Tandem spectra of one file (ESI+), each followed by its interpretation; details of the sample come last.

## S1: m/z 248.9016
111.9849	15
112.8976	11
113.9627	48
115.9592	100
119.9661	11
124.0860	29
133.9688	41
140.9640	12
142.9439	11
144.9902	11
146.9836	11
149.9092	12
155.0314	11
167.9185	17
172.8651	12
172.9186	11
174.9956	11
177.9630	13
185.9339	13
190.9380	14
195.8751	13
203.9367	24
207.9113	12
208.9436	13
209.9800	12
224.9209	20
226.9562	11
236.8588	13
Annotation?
No confident formula. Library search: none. RT 493 s.

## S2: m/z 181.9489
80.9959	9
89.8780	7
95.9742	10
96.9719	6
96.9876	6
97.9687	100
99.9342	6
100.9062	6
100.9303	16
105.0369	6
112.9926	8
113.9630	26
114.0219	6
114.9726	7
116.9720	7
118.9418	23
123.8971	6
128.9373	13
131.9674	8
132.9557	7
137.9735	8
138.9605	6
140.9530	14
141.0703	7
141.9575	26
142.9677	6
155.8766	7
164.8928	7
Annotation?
Likely inorganic or metal-containing ion. This scan alone may not settle the call. (p = 0.76). RT 721 s.

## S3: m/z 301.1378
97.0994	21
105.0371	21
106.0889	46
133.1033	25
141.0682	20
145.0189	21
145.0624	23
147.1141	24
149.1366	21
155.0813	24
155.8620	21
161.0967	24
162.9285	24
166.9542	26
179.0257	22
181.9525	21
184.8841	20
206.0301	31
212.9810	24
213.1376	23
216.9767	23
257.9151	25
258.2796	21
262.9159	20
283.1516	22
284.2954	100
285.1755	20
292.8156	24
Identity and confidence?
Losses from the precursor: C6H10O4 to 155.0813. Low-mass fragments fit 97.0994 C7H13+. No confident formula. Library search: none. RT 846 s.

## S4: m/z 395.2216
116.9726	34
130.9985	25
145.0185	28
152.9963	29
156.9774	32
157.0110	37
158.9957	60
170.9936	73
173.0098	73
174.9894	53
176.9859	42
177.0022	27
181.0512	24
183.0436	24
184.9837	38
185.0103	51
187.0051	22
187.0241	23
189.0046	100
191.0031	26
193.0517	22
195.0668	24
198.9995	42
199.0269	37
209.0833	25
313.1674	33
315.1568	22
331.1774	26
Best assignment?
Candidate ion formulas, none certain: C17H35N2O6S+ (score 0.13, explains 90%). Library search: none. RT 1148 s.

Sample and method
Source: Homo sapiens
MS platform: maXis
Study design: MS/MS data were collected from human stool samples in a time course study.
Material: stool
Method: maXis instrument, MS/MS
Data set: Human Stool Study from Human Stool
